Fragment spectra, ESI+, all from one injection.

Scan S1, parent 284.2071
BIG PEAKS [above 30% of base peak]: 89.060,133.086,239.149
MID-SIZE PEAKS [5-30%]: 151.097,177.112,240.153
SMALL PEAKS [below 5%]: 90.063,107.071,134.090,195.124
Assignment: [M+NH4]+ of C12H26O6; best candidate, uncertain: 3,6,9,12,15-Pentaoxaheptadecan-1-ol, CCOCCOCCOCCOCCOCCO. Likely class: Organooxygen compounds. Confidence 0.55. Elutes at 160 s.
Peaks:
m/z 89.060 C4H9O2+
m/z 107.071 C4H11O3+
m/z 133.086 C6H13O3+
m/z 151.097 C6H15O4+
m/z 239.149 C10H23O6+ (loss of C2H7N)
Possible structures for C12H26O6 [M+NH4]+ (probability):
3,6,9,12,15-Pentaoxaheptadecan-1-ol, CCOCCOCCOCCOCCOCCO, p=0.55
other, p=0.45

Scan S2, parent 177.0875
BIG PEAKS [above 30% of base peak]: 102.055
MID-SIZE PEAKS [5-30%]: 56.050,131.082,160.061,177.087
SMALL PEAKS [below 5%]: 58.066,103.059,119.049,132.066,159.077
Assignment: Likely Ethylenediaminediacetic acid, O=C(O)CNCCNCC(=O)O (C6H12N2O4, [M+H]+). Likely class: Carboxylic acids and derivatives. Confidence 0.72. Elutes at 163 s.
Peaks:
m/z 56.050 C3H6N+
m/z 102.055 C4H8NO2+ (piece *CCNCC(=O)O)
m/z 131.082 C5H11N2O2+ (loss of CH2O2)
m/z 132.066 C5H10NO3+ (loss of CH3NO)
m/z 159.077 C6H11N2O3+ (loss of H2O)
m/z 160.061 C6H10NO4+ (loss of NH3)
m/z 177.087 C6H13N2O4+ precursor
Possible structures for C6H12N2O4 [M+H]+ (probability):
Ethylenediaminediacetic acid, O=C(O)CNCCNCC(=O)O, p=0.72
2-[2-aminoethyl(carboxymethyl)amino]acetic acid, NCCN(CC(=O)O)CC(=O)O, p=0.11
other, p=0.17

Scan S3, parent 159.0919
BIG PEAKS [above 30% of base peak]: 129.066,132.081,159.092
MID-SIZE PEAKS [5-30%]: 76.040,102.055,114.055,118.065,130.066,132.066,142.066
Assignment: Likely formula C10H10N2 ([M+H]+, ion C10H11N2+). Elutes at 164 s.

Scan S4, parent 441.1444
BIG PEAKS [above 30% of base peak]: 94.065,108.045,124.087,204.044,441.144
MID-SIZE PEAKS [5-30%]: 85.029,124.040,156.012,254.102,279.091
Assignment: Likely Cc1cc(C)nc(NS(=O)(=O)c2ccc(NC3OC(CO)C(O)C(O)C3O)cc2)n1 (C18H24N4O7S, [M+H]+). Likely class: Benzene and substituted derivatives. Confidence 0.72. Elutes at 165 s.
Peaks:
m/z 85.029 C4H5O2+
m/z 94.065 C6H8N+
m/z 108.045 C6H6NO+
m/z 124.040 C6H6NO2+
m/z 124.087 C6H10N3+ (piece *Nc1nc(C)cc(C)n1)
m/z 156.012 C6H6NO2S+
m/z 254.102 C12H16NO5+ (piece *c1ccc(NC2OC(CO)C(O)C(O)C2O)cc1)
m/z 279.091 C12H15N4O2S+ (piece *Nc1ccc(S(=O)(=O)Nc2nc(C)cc(C)n2)cc1)
m/z 441.144 C18H25N4O7S+ precursor
Possible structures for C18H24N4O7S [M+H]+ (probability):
Cc1cc(C)nc(NS(=O)(=O)c2ccc(NC3OC(CO)C(O)C(O)C3O)cc2)n1, p=0.72
other, p=0.28

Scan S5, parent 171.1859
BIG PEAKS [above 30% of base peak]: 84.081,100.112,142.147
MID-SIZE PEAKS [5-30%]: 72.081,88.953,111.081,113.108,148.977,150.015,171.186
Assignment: Likely formula C10H22N2 ([M+H]+, ion C10H23N2+). Confidence 0.81. Elutes at 169 s.
Peaks:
m/z 72.081 C4H10N+ (loss of C6H13N)
m/z 84.081 C5H10N+ (loss of C5H13N)
m/z 100.112 C6H14N+ (loss of C4H9N)
m/z 113.108 C6H13N2+ (loss of C4H10)
m/z 171.186 C10H23N2+ precursor

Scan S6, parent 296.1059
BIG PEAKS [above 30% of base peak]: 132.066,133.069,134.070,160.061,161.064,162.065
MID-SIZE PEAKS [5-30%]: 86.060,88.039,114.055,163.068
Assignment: Low-mass fragments fit 132.066 C5H10NO3+, 114.055 C5H8NO2+, 88.039 C3H6NO2+, 86.060 C4H8NO+. Elutes at 169 s.

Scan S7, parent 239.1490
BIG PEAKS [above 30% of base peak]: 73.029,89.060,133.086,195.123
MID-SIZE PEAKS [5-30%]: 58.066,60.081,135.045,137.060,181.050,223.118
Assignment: Likely pentaethylene glycol, OCCOCCOCCOCCOCCO (C10H22O6, [M+H]+). Likely class: Organooxygen compounds. Confidence 0.85. Elutes at 169 s.
Peaks:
m/z 73.029 C3H5O2+
m/z 89.060 C4H9O2+ (piece *CCOCCO)
m/z 133.086 C6H13O3+ (piece *CCOCCOCCO)
m/z 137.060 C8H9O2+
m/z 195.123 C8H19O5+ (loss of C2H4O)
m/z 223.118 C9H19O6+ (loss of CH4)
Possible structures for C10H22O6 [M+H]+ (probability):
pentaethylene glycol, OCCOCCOCCOCCOCCO, p=0.85
other, p=0.15

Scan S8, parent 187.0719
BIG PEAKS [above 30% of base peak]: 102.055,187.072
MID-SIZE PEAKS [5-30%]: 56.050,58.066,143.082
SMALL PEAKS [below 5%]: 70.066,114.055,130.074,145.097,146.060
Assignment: Best ion formula, uncertain: C7H11N2O4+. Confidence 0.60. Elutes at 175 s.
Peaks:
m/z 56.050 C3H6N+
m/z 58.066 C3H8N+
m/z 102.055 C4H8NO2+ (loss of C3H3NO2)
m/z 143.082 C6H11N2O2+ (loss of CO2)
m/z 187.072 C7H11N2O4+ precursor
Possible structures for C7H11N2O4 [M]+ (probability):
O=C(O)C[N+]1(CC(=O)O)C=NCC1, p=0.11
other, p=0.89

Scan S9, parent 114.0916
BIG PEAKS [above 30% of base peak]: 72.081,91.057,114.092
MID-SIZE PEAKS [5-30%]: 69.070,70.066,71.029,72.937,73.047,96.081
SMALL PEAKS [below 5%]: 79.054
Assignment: Likely formula C6H11NO ([M+H]+, ion C6H12NO+). Elutes at 175 s.

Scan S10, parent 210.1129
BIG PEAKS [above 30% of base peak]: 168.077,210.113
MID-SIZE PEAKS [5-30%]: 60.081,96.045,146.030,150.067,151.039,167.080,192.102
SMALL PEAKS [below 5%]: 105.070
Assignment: Best ion formula, uncertain: C11H16NO3+. This scan alone may not settle the call. Elutes at 176 s.

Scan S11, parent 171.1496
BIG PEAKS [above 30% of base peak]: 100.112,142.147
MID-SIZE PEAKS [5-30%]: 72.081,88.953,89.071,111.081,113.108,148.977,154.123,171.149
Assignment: Likely formula C9H18N2O ([M+H]+, ion C9H19N2O+). Confidence 0.81. Elutes at 178 s.
Peaks:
m/z 72.081 C4H10N+ (loss of C5H9NO)
m/z 89.071 C3H9N2O+ (loss of C6H10)
m/z 100.112 C6H14N+ (loss of C3H5NO)
m/z 111.081 C7H11O+ (loss of C2H8N2)
m/z 113.108 C6H13N2+ (loss of C3H6O)
m/z 154.123 C9H16NO+ (loss of NH3)
m/z 171.149 C9H19N2O+ precursor

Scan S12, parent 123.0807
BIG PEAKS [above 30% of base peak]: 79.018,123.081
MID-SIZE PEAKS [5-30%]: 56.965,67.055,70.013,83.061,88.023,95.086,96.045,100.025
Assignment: Ion formula C8H11O+; adduct and structure open. Possibly formed in the source. Elutes at 179 s.

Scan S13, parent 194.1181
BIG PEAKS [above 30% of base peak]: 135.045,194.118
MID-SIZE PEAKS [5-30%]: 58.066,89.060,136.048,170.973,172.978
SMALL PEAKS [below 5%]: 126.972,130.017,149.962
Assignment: Best ion formula, uncertain: C11H16NO2+. Confidence 0.66. Elutes at 179 s.
Peaks:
m/z 58.066 C3H8N+
m/z 135.045 C8H7O2+ (loss of C3H9N)
m/z 194.118 C11H16NO2+ precursor
Possible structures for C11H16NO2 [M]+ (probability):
(3-carboxyphenyl)methyl-trimethylazanium, C[N+](C)(C)Cc1cccc(C(=O)O)c1, p=0.47
(4-carboxyphenyl)methyl-trimethylazanium, C[N+](C)(C)Cc1ccc(C(=O)O)cc1, p=0.05
other, p=0.48

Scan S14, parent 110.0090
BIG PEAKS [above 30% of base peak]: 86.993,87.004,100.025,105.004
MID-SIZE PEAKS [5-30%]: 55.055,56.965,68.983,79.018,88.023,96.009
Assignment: Probably not a sample metabolite as such: magnesium adduct ion, MgC3H4NO2+. Confidence 0.94. Elutes at 180 s.

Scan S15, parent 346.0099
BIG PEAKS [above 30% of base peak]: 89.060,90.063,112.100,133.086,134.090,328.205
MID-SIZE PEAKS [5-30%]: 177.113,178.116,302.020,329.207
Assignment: Precursor loses CO2 to 302.020. Low-mass fragments fit 133.086 C6H13O3+, 89.060 C4H9O2+. Elutes at 181 s.

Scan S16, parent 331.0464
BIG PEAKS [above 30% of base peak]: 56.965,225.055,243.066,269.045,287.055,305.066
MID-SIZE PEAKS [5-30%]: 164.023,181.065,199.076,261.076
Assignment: Formula candidates: C16H11O8+, score 0.18. Precursor loses CO2 to 287.055. Elutes at 182 s.

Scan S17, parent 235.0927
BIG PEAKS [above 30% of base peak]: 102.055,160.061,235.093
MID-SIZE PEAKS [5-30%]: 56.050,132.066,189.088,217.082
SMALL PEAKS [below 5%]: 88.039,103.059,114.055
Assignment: Likely Ethylenediaminetriacetic acid, O=C(O)CNCCN(CC(=O)O)CC(=O)O (C8H14N2O6, [M+H]+). Likely class: Carboxylic acids and derivatives. Confidence 0.71. Elutes at 183 s.
Peaks:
m/z 56.050 C3H6N+
m/z 102.055 C4H8NO2+ (piece *CCNCC(=O)O)
m/z 132.066 C5H10NO3+
m/z 160.061 C6H10NO4+ (piece *CCN(CC(=O)O)CC(=O)O)
m/z 189.088 C7H13N2O4+ (loss of CH2O2)
m/z 217.082 C8H13N2O5+ (loss of H2O)
m/z 235.093 C8H15N2O6+ precursor
Possible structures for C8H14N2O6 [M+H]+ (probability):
Ethylenediaminetriacetic acid, O=C(O)CNCCN(CC(=O)O)CC(=O)O, p=0.71
other, p=0.29

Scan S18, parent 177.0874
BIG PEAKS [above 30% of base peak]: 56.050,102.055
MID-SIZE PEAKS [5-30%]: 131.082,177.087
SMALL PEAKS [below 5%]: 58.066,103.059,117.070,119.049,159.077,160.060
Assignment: Likely Ethylenediaminediacetic acid, O=C(O)CNCCNCC(=O)O (C6H12N2O4, [M+H]+). Likely class: Carboxylic acids and derivatives. Confidence 0.72. Elutes at 185 s.
Peaks:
m/z 56.050 C3H6N+
m/z 102.055 C4H8NO2+ (piece *CCNCC(=O)O)
m/z 131.082 C5H11N2O2+ (loss of CH2O2)
m/z 159.077 C6H11N2O3+ (loss of H2O)
m/z 177.087 C6H13N2O4+ precursor
Possible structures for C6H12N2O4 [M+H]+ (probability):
Ethylenediaminediacetic acid, O=C(O)CNCCNCC(=O)O, p=0.72
2-[2-aminoethyl(carboxymethyl)amino]acetic acid, NCCN(CC(=O)O)CC(=O)O, p=0.11
other, p=0.17

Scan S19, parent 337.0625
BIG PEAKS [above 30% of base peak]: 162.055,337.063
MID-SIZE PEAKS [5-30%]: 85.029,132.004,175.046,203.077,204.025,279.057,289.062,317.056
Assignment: Precursor loses HF to 317.056. Low-mass fragments fit 85.029 C4H5O2+. Elutes at 187 s.

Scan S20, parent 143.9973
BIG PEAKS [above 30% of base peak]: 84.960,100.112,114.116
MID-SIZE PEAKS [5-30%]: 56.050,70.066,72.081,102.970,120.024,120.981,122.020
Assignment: Unassigned. Elutes at 192 s.

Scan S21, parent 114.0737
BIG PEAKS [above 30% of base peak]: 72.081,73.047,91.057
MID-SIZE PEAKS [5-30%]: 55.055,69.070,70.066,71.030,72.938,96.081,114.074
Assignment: Unknown. Elutes at 194 s.

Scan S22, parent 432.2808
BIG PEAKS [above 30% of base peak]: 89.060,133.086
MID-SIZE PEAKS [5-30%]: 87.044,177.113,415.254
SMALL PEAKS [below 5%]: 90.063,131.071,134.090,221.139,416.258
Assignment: Likely Nonaethylene glycol, OCCOCCOCCOCCOCCOCCOCCOCCOCCO (C18H38O10, [M+NH4]+). Likely class: Organooxygen compounds. Confidence 0.88. Elutes at 195 s.
Peaks:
m/z 87.044 C4H7O2+
m/z 89.060 C4H9O2+ (piece *CCOCCO)
m/z 133.086 C6H13O3+ (piece *CCOCCOCCO)
m/z 177.113 C8H17O4+ (piece *CCOCCOCCOCCO)
m/z 415.254 C18H39O10+ (loss of NH3)
Possible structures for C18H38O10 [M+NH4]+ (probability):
Nonaethylene glycol, OCCOCCOCCOCCOCCOCCOCCOCCOCCO, p=0.88
other, p=0.12

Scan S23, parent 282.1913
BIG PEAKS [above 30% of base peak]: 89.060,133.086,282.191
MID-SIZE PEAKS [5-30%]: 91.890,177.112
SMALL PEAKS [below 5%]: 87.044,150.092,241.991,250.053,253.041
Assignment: Likely 18-Crown-6, C1COCCOCCOCCOCCOCCO1 (C12H24O6, [M+NH4]+). Likely class: Organooxygen compounds. Confidence 0.78. Elutes at 196 s.
Peaks:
m/z 89.060 C4H9O2+
m/z 133.086 C6H13O3+
m/z 177.112 C8H17O4+
m/z 282.191 C12H28NO6+ precursor
Possible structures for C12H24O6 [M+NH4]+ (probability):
18-Crown-6, C1COCCOCCOCCOCCOCCO1, p=0.78
other, p=0.22

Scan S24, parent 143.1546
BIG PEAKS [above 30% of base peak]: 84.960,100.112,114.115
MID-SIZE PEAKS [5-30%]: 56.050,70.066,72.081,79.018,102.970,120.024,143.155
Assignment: Likely formula C8H18N2 ([M+H]+, ion C8H19N2+). Much of the strong signal is not assigned to this ion. Elutes at 197 s.

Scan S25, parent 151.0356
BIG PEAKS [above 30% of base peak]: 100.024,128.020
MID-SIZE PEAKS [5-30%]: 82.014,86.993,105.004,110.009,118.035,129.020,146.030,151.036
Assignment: Probably not a sample metabolite as such: magnesium adduct ion, MgC5H7N2O2+. Confidence 0.79. Elutes at 198 s.

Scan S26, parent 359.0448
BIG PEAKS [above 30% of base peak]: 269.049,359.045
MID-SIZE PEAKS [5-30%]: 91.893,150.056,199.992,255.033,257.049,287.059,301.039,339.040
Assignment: Precursor loses HF to 339.040. Elutes at 200 s.

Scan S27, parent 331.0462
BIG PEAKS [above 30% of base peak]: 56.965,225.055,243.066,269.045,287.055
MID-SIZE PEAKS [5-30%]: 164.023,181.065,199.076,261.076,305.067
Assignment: Formula candidates: C16H11O8+, score 0.52. Under C16H11O8+: fragments: 287.055 C15H11O6+, 269.045 C15H9O5+, 243.066 C14H11O4+, 225.055 C14H9O3+, 199.076 C13H11O2+, 181.065 C13H9O+. Precursor loses CO2 to 287.055. Elutes at 203 s.

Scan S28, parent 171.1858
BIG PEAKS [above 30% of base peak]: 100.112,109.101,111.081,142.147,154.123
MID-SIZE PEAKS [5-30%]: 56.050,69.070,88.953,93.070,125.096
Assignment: Likely formula C10H22N2 ([M+H]+, ion C10H23N2+). Confidence 0.88. Elutes at 205 s.
Peaks:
m/z 56.050 C3H6N+
m/z 69.070 C5H9+
m/z 93.070 C7H9+ (loss of C3H14N2)
m/z 100.112 C6H14N+ (loss of C4H9N)

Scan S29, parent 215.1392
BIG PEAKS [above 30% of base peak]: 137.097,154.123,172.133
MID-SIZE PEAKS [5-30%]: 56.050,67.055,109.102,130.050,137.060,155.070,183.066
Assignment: [M+H]+ of C10H18N2O3; best candidate, uncertain: Dethiobiotin, CC1NC(=O)NC1CCCCCC(=O)O. This scan alone may not settle the call. Confidence 0.57. Elutes at 206 s.
Peaks:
m/z 56.050 C3H6N+
m/z 67.055 C5H7+
m/z 109.102 C8H13+
m/z 130.050 C5H8NO3+ (loss of C5H11N)
m/z 137.060 C8H9O2+ (loss of C2H10N2O)
m/z 137.097 C9H13O+ (loss of CH6N2O2)
m/z 154.123 C9H16NO+ (loss of CH3NO2)
m/z 155.070 C8H11O3+ (loss of C2H8N2)
m/z 172.133 C9H18NO2+ (loss of HNCO)
Possible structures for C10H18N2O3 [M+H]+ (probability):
Dethiobiotin, CC1NC(=O)NC1CCCCCC(=O)O, p=0.57
2-[1-[(carbamoylamino)methyl]cyclohexyl]acetic acid, NC(=O)NCC1(CC(=O)O)CCCCC1, p=0.09
other, p=0.34

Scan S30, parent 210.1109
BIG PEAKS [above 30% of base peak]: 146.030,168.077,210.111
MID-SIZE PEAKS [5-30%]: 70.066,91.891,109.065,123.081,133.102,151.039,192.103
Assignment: Best ion formula, uncertain: C9H17NNaO3+. Another ion of the same compound would help confirm this. Confidence 0.88. Elutes at 207 s.
Peaks:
m/z 70.066 C4H8N+
m/z 109.065 C7H9O+
m/z 123.081 C8H11O+ (loss of CH6NNaO2)
m/z 210.111 C9H17NNaO3+ precursor

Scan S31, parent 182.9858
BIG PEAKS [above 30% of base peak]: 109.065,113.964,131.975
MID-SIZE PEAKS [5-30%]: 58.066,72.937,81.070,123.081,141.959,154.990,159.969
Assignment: Reads as inorganic or metal-containing ion. This scan alone may not settle the call. Confidence 0.78. Elutes at 209 s.

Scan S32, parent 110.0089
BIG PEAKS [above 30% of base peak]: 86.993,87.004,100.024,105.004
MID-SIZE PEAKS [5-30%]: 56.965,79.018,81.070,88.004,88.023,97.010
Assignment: Probably not a sample metabolite as such: magnesium adduct ion, MgC3H4NO2+. Confidence 0.94. Elutes at 216 s.

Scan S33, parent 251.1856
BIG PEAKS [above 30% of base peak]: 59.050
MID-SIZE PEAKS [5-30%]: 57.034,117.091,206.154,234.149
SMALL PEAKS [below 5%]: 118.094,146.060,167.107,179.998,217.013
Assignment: [M+H]+ of C12H26O5; best candidate, uncertain: Tetrapropylene glycol, CC(O)COC(C)COC(C)COC(C)CO. Likely class: Organooxygen compounds. Confidence 0.51. Elutes at 218 s.
Peaks:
m/z 57.034 C3H5O+
m/z 59.050 C3H7O+
m/z 117.091 C6H13O2+
Possible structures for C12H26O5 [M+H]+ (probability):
Tetrapropylene glycol, CC(O)COC(C)COC(C)COC(C)CO, p=0.51
CC(O)COCC(C)OC(C)COCC(C)O, p=0.07
1-[2-[2-(2-hydroxypropoxy)propoxy]propoxy]propan-2-ol, CC(O)COCC(C)OCC(C)OCC(C)O, p=0.06
3-[3-[3-(3-hydroxypropoxy)propoxy]propoxy]propan-1-ol, OCCCOCCCOCCCOCCCO, p=0.04
other, p=0.32

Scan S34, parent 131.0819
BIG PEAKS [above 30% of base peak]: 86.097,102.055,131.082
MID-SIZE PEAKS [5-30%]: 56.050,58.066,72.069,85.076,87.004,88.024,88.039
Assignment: Likely formula C5H10N2O2 ([M+H]+, ion C5H11N2O2+). Confidence 0.88. Elutes at 219 s.
Peaks:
m/z 56.050 C3H6N+ (loss of C2H5NO2)
m/z 58.066 C3H8N+ (loss of C2H3NO2)
m/z 85.076 C4H9N2+ (loss of CH2O2)
m/z 88.039 C3H6NO2+ (loss of C2H5N)
m/z 102.055 C4H8NO2+ (loss of CH3N)
m/z 131.082 C5H11N2O2+ precursor
Possible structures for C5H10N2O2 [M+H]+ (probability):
2-imidazolidin-1-ylacetic acid, O=C(O)CN1CCNC1, p=0.26
other, p=0.74

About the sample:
Source: Rattus norvegicus
Acquired on: Q Exactive
Sample: sex: female
Project: Nicotine Feeding Response Metabolomics
Accession: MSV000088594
